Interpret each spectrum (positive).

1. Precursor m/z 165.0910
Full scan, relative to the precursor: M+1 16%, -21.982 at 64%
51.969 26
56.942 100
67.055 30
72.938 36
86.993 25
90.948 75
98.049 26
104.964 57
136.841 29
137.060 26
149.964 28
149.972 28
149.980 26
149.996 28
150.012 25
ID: Tentative composition C10H13O2+. A better scan would help confirm this. Much of the strong signal is not assigned to this ion. RT 128 s. Energy setting: 35.

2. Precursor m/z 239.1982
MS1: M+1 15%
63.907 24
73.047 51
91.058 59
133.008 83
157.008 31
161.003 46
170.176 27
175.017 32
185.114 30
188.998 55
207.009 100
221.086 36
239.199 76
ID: Reads as siloxane background ion. A better scan would help confirm this. RT 129 s. Energy setting: 35.

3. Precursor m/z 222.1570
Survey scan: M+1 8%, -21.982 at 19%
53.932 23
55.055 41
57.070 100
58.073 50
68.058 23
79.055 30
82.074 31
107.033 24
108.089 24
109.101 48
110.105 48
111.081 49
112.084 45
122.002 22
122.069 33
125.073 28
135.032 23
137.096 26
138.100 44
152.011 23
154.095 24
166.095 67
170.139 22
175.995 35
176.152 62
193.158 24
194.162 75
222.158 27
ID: Composition C14H21O2+; not identified further. The selected precursor is its M+1 isotope peak. RT 130 s. Energy setting: 35.

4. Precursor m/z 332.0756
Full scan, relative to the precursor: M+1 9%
50.901 3
81.034 15 C5H5O+
91.058 4
124.120 4
136.062 100 C5H6N5+ protonated adenine
140.917 4
171.951 4
178.940 4
180.960 4
ID: Likely Deoxyadenosine monophosphate, Nc1ncnc2c1ncn2C1CC(O)C(COP(=O)(O)O)O1 (C10H14N5O6P, [M+H]+). RT 130 s. Energy setting: 35.
Chance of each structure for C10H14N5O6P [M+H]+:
  Deoxyadenosine monophosphate, Nc1ncnc2c1ncn2C1CC(O)C(COP(=O)(O)O)O1: 0.71
  not listed: 0.29

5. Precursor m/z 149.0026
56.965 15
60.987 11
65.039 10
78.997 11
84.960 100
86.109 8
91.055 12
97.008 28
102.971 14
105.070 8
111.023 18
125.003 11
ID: Probably not a sample metabolite as such: calcium adduct ion, CaC5H5N2O+. The spectrum may be mixed. RT 130 s. Energy setting: 35.

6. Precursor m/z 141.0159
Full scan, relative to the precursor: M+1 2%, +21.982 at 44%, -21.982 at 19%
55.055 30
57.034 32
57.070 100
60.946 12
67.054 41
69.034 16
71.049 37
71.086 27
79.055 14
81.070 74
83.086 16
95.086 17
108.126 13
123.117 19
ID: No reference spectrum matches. No confident formula. Small ions: 69.034 C4H5O+, 57.034 C3H5O+. RT 131 s. Energy setting: 35.

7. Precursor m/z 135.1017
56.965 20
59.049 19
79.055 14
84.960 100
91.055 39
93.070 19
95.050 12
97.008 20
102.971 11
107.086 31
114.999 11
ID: Tentative composition C6H15O3+. Much of the strong signal is not assigned to this ion. The spectrum may be mixed. RT 132 s. Energy setting: 35.

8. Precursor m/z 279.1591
57.070 8 C4H9+
59.049 3
84.045 15
121.029 4 C7H5O2+ loss of C9H18O2
130.050 4
133.008 8
149.024 100 C8H5O3+ loss of C8H18O
151.018 4
179.014 9
219.057 5
261.019 3
ID: Tentatively Dibutyl phthalate, CCCCOC(=O)c1ccccc1C(=O)OCCCC or a related isomer (C16H22O4, [M+H]+). Likely class: Benzene and substituted derivatives. A better scan would help confirm this. The spectrum may be mixed. RT 132 s. Energy setting: 35.
Chance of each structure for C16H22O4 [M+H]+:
  Dibutyl phthalate, CCCCOC(=O)c1ccccc1C(=O)OCCCC: 0.32
  O=C1CCC2(CC1)OOC1(O2)C2CC3CC(C2)CC1C3: 0.23
  Diisobutyl phthalate, CC(C)COC(=O)c1ccccc1C(=O)OCC(C)C: 0.07
  Octyl hydrogen phthalate, CCCCCCCCOC(=O)c1ccccc1C(=O)O: 0.05
  Butyl isobutyl phthalate, CCCCOC(=O)c1ccccc1C(=O)OCC(C)C: 0.04
  not listed: 0.29

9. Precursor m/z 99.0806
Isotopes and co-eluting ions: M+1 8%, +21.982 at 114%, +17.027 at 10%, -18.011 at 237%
53.039 8 C4H5+ loss of C2H6O
55.054 19 C4H7+ loss of C2H4O
79.055 44
81.070 100 C6H9+ loss of H2O
99.081 32 precursor
ID: C6H11O+; most likely C6H10O as [M+H]+. No structure assigned. RT 132 s. Energy setting: 35.
Chance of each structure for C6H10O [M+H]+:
  Cyclohexanone, O=C1CCCCC1: 0.21
  3-methylcyclopentanone, CC1CCC(=O)C1: 0.08
  4-hexen-3-one, CC=CC(=O)CC: 0.07
  not listed: 0.64

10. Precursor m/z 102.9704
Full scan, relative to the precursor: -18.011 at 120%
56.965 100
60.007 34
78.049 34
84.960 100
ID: Reads as inorganic or metal-containing ion. RT 132 s. Energy setting: 35.

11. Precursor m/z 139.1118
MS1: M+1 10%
55.054 12 C4H7+ loss of C5H8O
56.965 15
57.070 5 C4H9+ loss of C5H6O
59.049 6 C3H7O+ loss of C6H8
67.054 6 C5H7+ loss of C4H8O
69.034 100 C4H5O+ loss of C5H10
69.070 7 C5H9+ loss of C4H6O
78.997 6
79.021 3
79.055 12 C6H7+ loss of C3H8O
81.070 8 C6H9+ loss of C3H6O
82.074 8
83.050 16 C5H7O+ loss of C4H8
84.960 49
91.055 4
93.070 11 C7H9+ loss of C2H6O
95.049 3
95.086 9 C7H11+ loss of C2H4O
96.089 4
97.008 9
97.065 12 C6H9O+ loss of C3H6
102.971 9
105.070 4
111.024 10
121.102 9 C9H13+ loss of H2O
139.112 71 precursor
ID: C9H15O+; most likely C9H14O as [M+H]+. No structure assigned. Likely class: Organooxygen compounds. RT 132 s. Energy setting: 35.
Chance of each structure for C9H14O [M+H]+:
  Isophorone, CC1=CC(=O)CC(C)(C)C1: 0.49
  3,4,5-trimethylcyclohex-2-en-1-one, CC1=CC(=O)CC(C)C1C: 0.09
  3,5-dimethylcyclohept-2-en-1-one, CC1=CC(=O)CCC(C)C1: 0.05
  5-ethyl-3-methylcyclohex-2-en-1-one, CCC1CC(=O)C=C(C)C1: 0.05
  not listed: 0.32

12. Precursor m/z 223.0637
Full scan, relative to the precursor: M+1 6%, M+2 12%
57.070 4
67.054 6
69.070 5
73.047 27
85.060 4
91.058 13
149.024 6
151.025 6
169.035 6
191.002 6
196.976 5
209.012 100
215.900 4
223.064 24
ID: Reads as metal adduct ion. RT 133 s. Energy setting: 35.

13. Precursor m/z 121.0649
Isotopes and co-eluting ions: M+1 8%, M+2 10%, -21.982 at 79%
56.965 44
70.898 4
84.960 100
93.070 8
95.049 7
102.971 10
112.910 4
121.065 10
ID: Tentative composition C8H9O+. Possibly formed in the source. Much of the strong signal is not assigned to this ion. RT 133 s. Energy setting: 35.

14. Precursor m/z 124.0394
78.034 16 C5H4N+ loss of CH2O2
80.050 34 C5H6N+ loss of CO2
95.014 6 C5H3O2+ loss of CH3N
96.045 25 C5H6NO+ loss of CO
100.998 6
119.017 6
124.040 100 precursor
ID: Tentatively nicotinic acid, O=C(O)c1cccnc1 (C6H5NO2, [M+H]+). Likely class: Pyridines and derivatives. RT 133 s. Energy setting: 35.
Chance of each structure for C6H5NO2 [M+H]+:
  nicotinic acid, O=C(O)c1cccnc1: 0.68
  not listed: 0.32

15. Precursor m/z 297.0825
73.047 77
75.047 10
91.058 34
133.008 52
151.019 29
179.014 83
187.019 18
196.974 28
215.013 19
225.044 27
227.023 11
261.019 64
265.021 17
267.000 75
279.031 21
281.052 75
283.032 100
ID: Reads as siloxane background ion. A better scan would help confirm this. The spectrum may be mixed. RT 134 s. Energy setting: 35.

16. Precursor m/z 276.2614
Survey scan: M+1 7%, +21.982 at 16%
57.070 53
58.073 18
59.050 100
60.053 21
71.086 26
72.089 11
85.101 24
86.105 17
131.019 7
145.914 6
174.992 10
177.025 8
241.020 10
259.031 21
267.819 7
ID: C16H35O3+; most likely C16H34O3 as [M+H]+. No structure assigned. The selected precursor is its M+1 isotope peak. RT 135 s. Energy setting: 35.

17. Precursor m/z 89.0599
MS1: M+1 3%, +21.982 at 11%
61.029 100 C2H5O2+ loss of C2H4
62.056 4
72.081 18
ID: C4H9O2+; most likely C4H8O2 as [M+H]+. No structure assigned. RT 135 s. Energy setting: 35.
Chance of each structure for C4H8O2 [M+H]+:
  Ethyl acetate, CCOC(C)=O: 0.36
  Isopropyl formate, CC(C)OC=O: 0.10
  not listed: 0.54

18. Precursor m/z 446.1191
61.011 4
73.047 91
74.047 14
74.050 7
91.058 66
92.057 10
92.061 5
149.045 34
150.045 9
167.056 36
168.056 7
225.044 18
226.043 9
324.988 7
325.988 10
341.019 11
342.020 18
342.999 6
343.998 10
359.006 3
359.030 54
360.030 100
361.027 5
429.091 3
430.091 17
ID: Reads as siloxane background ion. RT 136 s. Energy setting: 35.

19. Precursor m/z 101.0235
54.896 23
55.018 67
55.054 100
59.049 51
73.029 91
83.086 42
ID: Composition C4H5O3+; not identified further. Much of the strong signal is not assigned to this ion. The spectrum may be mixed. RT 136 s. Energy setting: 35.

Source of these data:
Organism: Vibrio cholerae
Instrument: Thermo Fusion Orbitrap
Material: bacterial cells
Strain: N16961 background
Method: rp pos
Run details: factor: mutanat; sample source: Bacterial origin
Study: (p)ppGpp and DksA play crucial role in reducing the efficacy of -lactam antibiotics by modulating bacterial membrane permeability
